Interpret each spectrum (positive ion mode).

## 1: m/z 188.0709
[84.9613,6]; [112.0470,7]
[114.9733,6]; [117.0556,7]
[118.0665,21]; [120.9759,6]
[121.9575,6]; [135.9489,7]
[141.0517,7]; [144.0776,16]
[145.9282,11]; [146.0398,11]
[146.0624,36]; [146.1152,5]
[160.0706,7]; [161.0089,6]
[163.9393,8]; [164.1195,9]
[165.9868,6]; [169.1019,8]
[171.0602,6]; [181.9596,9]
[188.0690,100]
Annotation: Ion formula probably C11H10NO2+. RT = 94 s

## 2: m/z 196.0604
[78.0352,7]; [89.0576,3]
[109.9572,2]; [113.0410,3]
[124.0386,100] "C6H6NO2+ (C3H4O2 lost)"; [125.0430,9]
[133.0835,2]; [155.0478,2]
[172.0196,2]; [174.9767,2]
[178.9441,2]; [196.0602,75] "C9H10NO4+ (precursor)"
Annotation: Likely formula C9H9NO4 ([M+H]+, ion C9H10NO4+). This scan alone may not settle the call. RT = 108 s

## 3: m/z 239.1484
[89.0588,94] "C4H9O2+"; [90.0633,10]
[133.0850,100] "C6H13O3+"; [134.0884,5]
[151.0917,19]; [152.8988,6]
[155.0139,7]; [177.1115,22] "C8H17O4+ (C2H6O2 lost)"
[192.1401,7]; [193.0400,5]
[195.1206,12] "C8H19O5+ (C2H4O lost)"; [222.8920,5]
[239.1475,82] "C10H23O6+ (precursor)"
Annotation: Likely pentaethylene glycol, OCCOCCOCCOCCOCCO (C10H22O6, [M+H]+). Class: Organooxygen compounds. RT = 104 s.
Candidates for C10H22O6 [M+H]+, with the chance of each: pentaethylene glycol, OCCOCCOCCOCCOCCO (0.73); something else (0.27)

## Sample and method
Species: Homo sapiens
Mass spectrometer: maXis
Study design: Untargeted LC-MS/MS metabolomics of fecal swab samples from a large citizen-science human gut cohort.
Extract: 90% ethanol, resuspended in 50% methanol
Clinical group: healthy
Material: feces
Project: AmericanGut3K dataset
